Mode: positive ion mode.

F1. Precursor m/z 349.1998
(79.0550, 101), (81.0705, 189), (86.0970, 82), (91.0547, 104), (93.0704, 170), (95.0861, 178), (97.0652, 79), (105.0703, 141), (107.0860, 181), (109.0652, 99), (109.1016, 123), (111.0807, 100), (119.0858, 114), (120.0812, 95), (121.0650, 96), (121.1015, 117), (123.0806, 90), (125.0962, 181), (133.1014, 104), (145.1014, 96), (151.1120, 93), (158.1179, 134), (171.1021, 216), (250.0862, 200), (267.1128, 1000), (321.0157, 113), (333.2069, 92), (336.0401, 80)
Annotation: Tentative composition C20H29O5+. This ion alone may not settle the call. Eluted at 10.5 min.
Assigned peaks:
m/z 79.0550 C6H7+
m/z 81.0705 C6H9+
m/z 91.0547 C7H7+
m/z 93.0704 C7H9+
m/z 95.0861 C7H11+
m/z 97.0652 C6H9O+
m/z 105.0703 C8H9+
m/z 107.0860 C8H11+
m/z 109.0652 C7H9O+
m/z 109.1016 C8H13+
m/z 111.0807 C7H11O+
m/z 119.0858 C9H11+
m/z 121.0650 C8H9O+
m/z 121.1015 C9H13+
m/z 123.0806 C8H11O+
m/z 125.0962 C8H13O+
m/z 133.1014 C10H13+
m/z 145.1014 C11H13+
m/z 151.1120 C10H15O+
m/z 171.1021 C9H15O3+

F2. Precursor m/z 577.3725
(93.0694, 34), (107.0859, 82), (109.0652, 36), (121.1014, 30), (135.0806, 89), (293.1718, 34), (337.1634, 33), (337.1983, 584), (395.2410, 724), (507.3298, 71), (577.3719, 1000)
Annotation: By mass alone: 135.0806 C9H11O+, 107.0859 C8H11+. Eluted at 10.5 min.

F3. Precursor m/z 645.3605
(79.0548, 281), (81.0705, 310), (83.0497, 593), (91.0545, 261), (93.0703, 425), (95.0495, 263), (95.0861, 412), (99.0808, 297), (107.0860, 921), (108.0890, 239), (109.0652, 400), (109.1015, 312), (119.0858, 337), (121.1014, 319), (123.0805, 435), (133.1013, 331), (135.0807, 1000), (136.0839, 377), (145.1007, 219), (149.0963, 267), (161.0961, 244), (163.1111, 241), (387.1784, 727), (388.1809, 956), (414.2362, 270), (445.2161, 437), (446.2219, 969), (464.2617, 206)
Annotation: By mass alone: 161.0961 C11H13O+, 149.0963 C10H13O+, 135.0807 C9H11O+, 133.1013 C10H13+, 123.0805 C8H11O+, 121.1014 C9H13+, 119.0858 C9H11+, 109.1015 C8H13+, 109.0652 C7H9O+, 107.0860 C8H11+, 99.0808 C6H11O+, 95.0861 C7H11+, 95.0495 C6H7O+, 93.0703 C7H9+, 91.0545 C7H7+, 83.0497 C5H7O+. Eluted at 10.5 min.

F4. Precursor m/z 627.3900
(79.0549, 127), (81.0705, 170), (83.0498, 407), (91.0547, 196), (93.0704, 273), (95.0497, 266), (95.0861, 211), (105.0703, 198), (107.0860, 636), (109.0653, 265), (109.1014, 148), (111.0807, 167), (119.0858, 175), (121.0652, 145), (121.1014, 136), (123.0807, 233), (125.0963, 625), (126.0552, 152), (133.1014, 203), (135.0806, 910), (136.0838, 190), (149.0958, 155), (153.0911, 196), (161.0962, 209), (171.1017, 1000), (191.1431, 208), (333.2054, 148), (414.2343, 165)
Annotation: By mass alone: 171.1017 C9H15O3+, 135.0806 C9H11O+, 133.1014 C10H13+, 126.0552 C6H8NO2+, 125.0963 C8H13O+, 123.0807 C8H11O+, 121.1014 C9H13+, 121.0652 C8H9O+, 119.0858 C9H11+, 111.0807 C7H11O+, 109.1014 C8H13+, 109.0653 C7H9O+, 107.0860 C8H11+, 105.0703 C8H9+, 95.0861 C7H11+, 95.0497 C6H7O+, 93.0704 C7H9+, 91.0547 C7H7+. Ranked ion formulas (unconfirmed): C37H55O8+ (score 0.25, explains 87%). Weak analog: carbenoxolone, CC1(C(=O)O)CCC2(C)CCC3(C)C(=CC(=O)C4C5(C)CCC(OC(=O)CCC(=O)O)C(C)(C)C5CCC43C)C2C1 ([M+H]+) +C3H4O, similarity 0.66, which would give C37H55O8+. Eluted at 10.6 min.

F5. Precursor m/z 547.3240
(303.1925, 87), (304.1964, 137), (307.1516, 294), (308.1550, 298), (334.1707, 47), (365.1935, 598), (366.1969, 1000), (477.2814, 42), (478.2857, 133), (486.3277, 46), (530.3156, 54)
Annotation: Tentative composition C29H48NaO8+. This ion alone may not settle the call. Some main peaks are unassigned, so the spectrum may be mixed. Eluted at 10.6 min.

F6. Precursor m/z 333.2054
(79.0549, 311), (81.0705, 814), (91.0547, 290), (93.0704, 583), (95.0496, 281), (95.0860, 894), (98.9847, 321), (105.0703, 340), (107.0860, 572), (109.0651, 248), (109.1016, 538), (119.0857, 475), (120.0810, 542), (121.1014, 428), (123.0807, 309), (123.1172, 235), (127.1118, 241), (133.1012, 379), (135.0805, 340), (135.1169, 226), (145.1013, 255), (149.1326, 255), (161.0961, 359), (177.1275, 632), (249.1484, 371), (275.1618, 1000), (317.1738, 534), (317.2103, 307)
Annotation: By mass alone: 161.0961 C11H13O+, 149.1326 C11H17+, 145.1013 C11H13+, 135.1169 C10H15+, 135.0805 C9H11O+, 133.1012 C10H13+, 127.1118 C8H15O+, 123.1172 C9H15+, 123.0807 C8H11O+, 121.1014 C9H13+, 120.0810 C8H10N+, 119.0857 C9H11+, 109.1016 C8H13+, 109.0651 C7H9O+, 107.0860 C8H11+, 105.0703 C8H9+, 95.0860 C7H11+, 95.0496 C6H7O+, 93.0704 C7H9+, 91.0547 C7H7+. Eluted at 10.6 min.

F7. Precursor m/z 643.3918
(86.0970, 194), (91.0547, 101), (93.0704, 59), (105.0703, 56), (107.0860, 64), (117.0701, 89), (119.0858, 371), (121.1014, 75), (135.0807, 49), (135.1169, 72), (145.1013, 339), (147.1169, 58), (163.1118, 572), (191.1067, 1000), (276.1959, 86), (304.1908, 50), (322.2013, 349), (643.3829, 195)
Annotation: By mass alone: 163.1118 C11H15O+, 147.1169 C11H15+, 145.1013 C11H13+, 135.1169 C10H15+, 121.1014 C9H13+, 119.0858 C9H11+, 117.0701 C9H9+, 107.0860 C8H11+, 105.0703 C8H9+, 93.0704 C7H9+, 91.0547 C7H7+, 86.0970 C5H12N+. Eluted at 10.6 min.

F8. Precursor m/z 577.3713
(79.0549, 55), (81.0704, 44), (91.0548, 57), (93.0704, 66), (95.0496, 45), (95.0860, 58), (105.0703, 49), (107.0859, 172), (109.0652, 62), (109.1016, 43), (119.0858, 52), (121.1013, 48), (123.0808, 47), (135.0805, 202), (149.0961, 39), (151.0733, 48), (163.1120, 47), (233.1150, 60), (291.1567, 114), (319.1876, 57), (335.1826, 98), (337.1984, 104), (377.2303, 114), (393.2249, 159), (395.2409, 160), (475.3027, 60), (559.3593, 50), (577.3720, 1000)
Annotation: By mass alone: 163.1120 C11H15O+, 149.0961 C10H13O+, 135.0805 C9H11O+, 123.0808 C8H11O+, 121.1013 C9H13+, 119.0858 C9H11+, 109.1016 C8H13+, 109.0652 C7H9O+, 107.0859 C8H11+, 105.0703 C8H9+, 95.0860 C7H11+, 95.0496 C6H7O+, 93.0704 C7H9+, 91.0548 C7H7+, 81.0704 C6H9+. Ranked ion formulas (unconfirmed): C31H54NaO8+ (score 0.46, explains 92%). Eluted at 10.7 min.

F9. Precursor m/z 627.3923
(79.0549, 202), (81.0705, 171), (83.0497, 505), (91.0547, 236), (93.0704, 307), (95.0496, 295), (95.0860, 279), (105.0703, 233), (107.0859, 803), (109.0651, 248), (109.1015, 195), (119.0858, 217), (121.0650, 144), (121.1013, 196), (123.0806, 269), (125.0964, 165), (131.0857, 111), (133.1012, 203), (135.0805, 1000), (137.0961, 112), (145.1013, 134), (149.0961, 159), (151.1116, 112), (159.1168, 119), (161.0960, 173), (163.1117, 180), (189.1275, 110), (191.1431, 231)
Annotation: By mass alone: 163.1117 C11H15O+, 161.0960 C11H13O+, 159.1168 C12H15+, 151.1116 C10H15O+, 149.0961 C10H13O+, 145.1013 C11H13+, 137.0961 C9H13O+, 135.0805 C9H11O+, 133.1012 C10H13+, 131.0857 C10H11+, 125.0964 C8H13O+, 123.0806 C8H11O+, 121.1013 C9H13+, 121.0650 C8H9O+, 119.0858 C9H11+, 109.1015 C8H13+, 109.0651 C7H9O+, 107.0859 C8H11+, 105.0703 C8H9+, 95.0860 C7H11+, 95.0496 C6H7O+, 93.0704 C7H9+, 91.0547 C7H7+, 83.0497 C5H7O+, 81.0705 C6H9+. Ranked ion formulas (unconfirmed): C34H59O8S+ (score 0.10, explains 96%). Eluted at 10.7 min.

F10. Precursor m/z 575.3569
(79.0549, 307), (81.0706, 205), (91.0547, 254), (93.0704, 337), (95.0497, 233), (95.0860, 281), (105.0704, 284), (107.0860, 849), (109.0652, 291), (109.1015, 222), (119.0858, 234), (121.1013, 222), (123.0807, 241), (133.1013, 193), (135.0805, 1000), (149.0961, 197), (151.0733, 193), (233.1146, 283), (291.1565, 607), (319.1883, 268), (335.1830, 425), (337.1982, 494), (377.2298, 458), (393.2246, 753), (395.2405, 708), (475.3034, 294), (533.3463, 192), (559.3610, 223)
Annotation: Precursor loses C2H2O to 533.3463. By mass alone: 149.0961 C10H13O+, 135.0805 C9H11O+, 133.1013 C10H13+, 123.0807 C8H11O+, 121.1013 C9H13+, 119.0858 C9H11+, 109.1015 C8H13+, 109.0652 C7H9O+, 107.0860 C8H11+, 105.0704 C8H9+, 95.0860 C7H11+, 95.0497 C6H7O+, 93.0704 C7H9+, 91.0547 C7H7+. Ranked ion formulas (unconfirmed): C31H52NaO8+ (score 0.08, explains 96%). Eluted at 10.7 min.

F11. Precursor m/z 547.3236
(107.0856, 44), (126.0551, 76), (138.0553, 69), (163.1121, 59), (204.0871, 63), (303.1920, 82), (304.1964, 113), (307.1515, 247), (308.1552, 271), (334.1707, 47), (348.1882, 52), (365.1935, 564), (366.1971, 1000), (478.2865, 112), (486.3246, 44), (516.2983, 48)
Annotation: Tentative composition C29H48NaO8+. This ion alone may not settle the call. Some main peaks are unassigned, so the spectrum may be mixed. Eluted at 10.7 min.

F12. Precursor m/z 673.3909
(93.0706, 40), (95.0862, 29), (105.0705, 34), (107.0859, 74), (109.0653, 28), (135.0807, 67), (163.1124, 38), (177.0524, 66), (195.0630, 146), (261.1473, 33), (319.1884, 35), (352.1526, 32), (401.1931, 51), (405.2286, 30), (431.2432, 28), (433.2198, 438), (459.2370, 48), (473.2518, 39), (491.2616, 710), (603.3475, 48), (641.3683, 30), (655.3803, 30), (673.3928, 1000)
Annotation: By mass alone: 163.1124 C11H15O+, 135.0807 C9H11O+, 107.0859 C8H11+. Ranked ion formulas (unconfirmed): C36H58NaO10+ (score 0.16, explains 86%). Eluted at 10.7 min.

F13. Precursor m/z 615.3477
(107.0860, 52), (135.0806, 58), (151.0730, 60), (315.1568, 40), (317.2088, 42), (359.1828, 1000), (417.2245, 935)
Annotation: By mass alone: 135.0806 C9H11O+, 107.0860 C8H11+. Eluted at 10.8 min.

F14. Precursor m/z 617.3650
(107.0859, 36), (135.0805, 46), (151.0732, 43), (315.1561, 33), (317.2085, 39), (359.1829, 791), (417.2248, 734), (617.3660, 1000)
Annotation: Tentative composition C33H54NaO9+. Eluted at 10.8 min.
Assigned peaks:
m/z 107.0859 C8H11+
m/z 135.0805 C9H11O+
m/z 151.0732 C7H12NaO2+
m/z 317.2085 C18H30NaO3+
m/z 359.1829 C19H28NaO5+
m/z 417.2248 C22H34NaO6+
m/z 617.3660 precursor

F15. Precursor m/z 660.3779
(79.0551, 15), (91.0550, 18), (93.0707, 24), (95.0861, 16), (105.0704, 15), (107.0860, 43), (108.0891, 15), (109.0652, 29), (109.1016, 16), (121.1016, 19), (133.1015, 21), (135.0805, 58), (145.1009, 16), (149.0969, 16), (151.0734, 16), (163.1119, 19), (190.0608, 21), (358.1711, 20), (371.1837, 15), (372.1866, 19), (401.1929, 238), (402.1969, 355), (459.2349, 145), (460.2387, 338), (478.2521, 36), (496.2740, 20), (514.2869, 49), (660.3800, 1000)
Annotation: By mass alone: 163.1119 C11H15O+, 135.0805 C9H11O+, 133.1015 C10H13+, 121.1016 C9H13+, 109.0652 C7H9O+, 107.0860 C8H11+. Eluted at 10.8 min.

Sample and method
Sample origin: Streptomyces scabies
Acquired on: Q Exactive
Medium: YMS
Extract: methanol
Genotype: wild type
Title: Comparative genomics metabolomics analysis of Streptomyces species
